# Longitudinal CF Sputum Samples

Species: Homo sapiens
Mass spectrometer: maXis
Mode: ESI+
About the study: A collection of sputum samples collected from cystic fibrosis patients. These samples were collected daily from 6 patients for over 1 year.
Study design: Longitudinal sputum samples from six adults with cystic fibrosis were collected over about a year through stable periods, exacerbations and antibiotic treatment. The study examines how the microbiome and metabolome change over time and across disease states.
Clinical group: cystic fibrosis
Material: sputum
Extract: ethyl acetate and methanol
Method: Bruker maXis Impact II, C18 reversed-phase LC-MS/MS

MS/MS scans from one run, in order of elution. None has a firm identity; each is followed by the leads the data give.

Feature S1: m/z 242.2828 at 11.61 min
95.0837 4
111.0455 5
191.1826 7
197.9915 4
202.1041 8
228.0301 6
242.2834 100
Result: The ion is C16H36N+. A better scan would help confirm this.

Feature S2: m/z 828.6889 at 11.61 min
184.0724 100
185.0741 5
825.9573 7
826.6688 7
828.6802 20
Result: Best ion formula, uncertain: C48H95NO7P+.
Peak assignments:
  m/z 828.6802 C48H95NO7P+ precursor
  m/z 184.0724 C5H15NO4P+

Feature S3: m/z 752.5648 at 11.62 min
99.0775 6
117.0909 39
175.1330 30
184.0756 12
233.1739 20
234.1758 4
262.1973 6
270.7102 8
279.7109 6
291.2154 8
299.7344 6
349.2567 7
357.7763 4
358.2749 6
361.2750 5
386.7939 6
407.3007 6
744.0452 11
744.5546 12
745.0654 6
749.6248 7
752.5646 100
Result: Best ion formula, uncertain: C43H79NO7P+. A better scan would help confirm this.
Peak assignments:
  m/z 752.5646 C43H79NO7P+ precursor
  m/z 358.2749 C23H36NO2+
  m/z 233.1739 C12H25O4+
  m/z 184.0756 C12H10NO+
  m/z 175.1330 C9H19O3+
  m/z 117.0909 C6H13O2+

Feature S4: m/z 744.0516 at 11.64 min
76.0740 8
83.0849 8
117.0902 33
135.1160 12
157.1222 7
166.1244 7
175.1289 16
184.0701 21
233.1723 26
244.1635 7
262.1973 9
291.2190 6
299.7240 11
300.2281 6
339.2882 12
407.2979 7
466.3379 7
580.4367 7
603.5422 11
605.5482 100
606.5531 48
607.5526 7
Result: Low-mass fragments fit 83.0849 C6H11+, 76.0740 C3H10NO+.

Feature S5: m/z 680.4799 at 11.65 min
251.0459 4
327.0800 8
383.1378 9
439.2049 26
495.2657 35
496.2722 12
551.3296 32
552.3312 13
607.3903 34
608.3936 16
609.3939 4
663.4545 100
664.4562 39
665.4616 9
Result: [M+NH4]+ of C42H63O4P; probably Tris(2,4-di-tert-butylphenyl)phosphate, CC(C)(C)c1ccc(OP(=O)(Oc2ccc(C(C)(C)C)cc2C(C)(C)C)Oc2ccc(C(C)(C)C)cc2C(C)(C)C)c(C(C)(C)C)c1 or a near isomer. Class: Organic phosphoric acids and derivatives.
Chance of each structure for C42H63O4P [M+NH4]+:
  Tris(2,4-di-tert-butylphenyl)phosphate, CC(C)(C)c1ccc(OP(=O)(Oc2ccc(C(C)(C)C)cc2C(C)(C)C)Oc2ccc(C(C)(C)C)cc2C(C)(C)C)c(C(C)(C)C)c1 (0.41)
  something else (0.59)
Peak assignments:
  m/z 663.4545 C42H64O4P+ (NH3 lost)
  m/z 607.3903 C38H56O4P+ (C4H11N lost)
  m/z 551.3296 C34H48O4P+ (C8H19N lost)
  m/z 495.2657 C30H40O4P+ (C12H27N lost)
  m/z 439.2049 C26H32O4P+
  m/z 383.1378 C22H24O4P+
  m/z 251.0459 C12H12O4P+

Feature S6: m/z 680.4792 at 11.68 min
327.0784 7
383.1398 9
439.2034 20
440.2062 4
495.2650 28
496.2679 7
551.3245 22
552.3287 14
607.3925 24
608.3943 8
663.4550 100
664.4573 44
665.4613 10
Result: [M+NH4]+ of C42H63O4P; probably Tris(2,4-di-tert-butylphenyl)phosphate, CC(C)(C)c1ccc(OP(=O)(Oc2ccc(C(C)(C)C)cc2C(C)(C)C)Oc2ccc(C(C)(C)C)cc2C(C)(C)C)c(C(C)(C)C)c1 or a near isomer. Class: Organic phosphoric acids and derivatives.
Chance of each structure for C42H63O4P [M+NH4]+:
  Tris(2,4-di-tert-butylphenyl)phosphate, CC(C)(C)c1ccc(OP(=O)(Oc2ccc(C(C)(C)C)cc2C(C)(C)C)Oc2ccc(C(C)(C)C)cc2C(C)(C)C)c(C(C)(C)C)c1 (0.41)
  something else (0.59)
Peak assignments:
  m/z 663.4550 C42H64O4P+ (NH3 lost)
  m/z 607.3925 C38H56O4P+ (C4H11N lost)
  m/z 551.3245 C34H48O4P+ (C8H19N lost)
  m/z 495.2650 C30H40O4P+ (C12H27N lost)
  m/z 439.2034 C26H32O4P+
  m/z 383.1398 C22H24O4P+

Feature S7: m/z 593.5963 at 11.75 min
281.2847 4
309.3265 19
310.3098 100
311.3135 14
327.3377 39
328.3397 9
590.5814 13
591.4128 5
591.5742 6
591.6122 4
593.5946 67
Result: Candidate ion formulas, none certain: C38H77N2O2+ (49% of fragment height).

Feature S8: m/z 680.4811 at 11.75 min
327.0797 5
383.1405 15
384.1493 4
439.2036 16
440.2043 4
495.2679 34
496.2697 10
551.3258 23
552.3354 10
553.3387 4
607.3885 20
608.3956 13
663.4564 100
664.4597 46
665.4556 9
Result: [M+NH4]+ of C42H63O4P; probably Tris(2,4-di-tert-butylphenyl)phosphate, CC(C)(C)c1ccc(OP(=O)(Oc2ccc(C(C)(C)C)cc2C(C)(C)C)Oc2ccc(C(C)(C)C)cc2C(C)(C)C)c(C(C)(C)C)c1 or a near isomer.
Chance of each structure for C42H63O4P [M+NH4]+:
  Tris(2,4-di-tert-butylphenyl)phosphate, CC(C)(C)c1ccc(OP(=O)(Oc2ccc(C(C)(C)C)cc2C(C)(C)C)Oc2ccc(C(C)(C)C)cc2C(C)(C)C)c(C(C)(C)C)c1 (0.41)
  something else (0.59)
Peak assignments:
  m/z 663.4564 C42H64O4P+ (NH3 lost)
  m/z 607.3885 C38H56O4P+ (C4H11N lost)
  m/z 551.3258 C34H48O4P+ (C8H19N lost)
  m/z 495.2679 C30H40O4P+ (C12H27N lost)
  m/z 439.2036 C26H32O4P+
  m/z 383.1405 C22H24O4P+
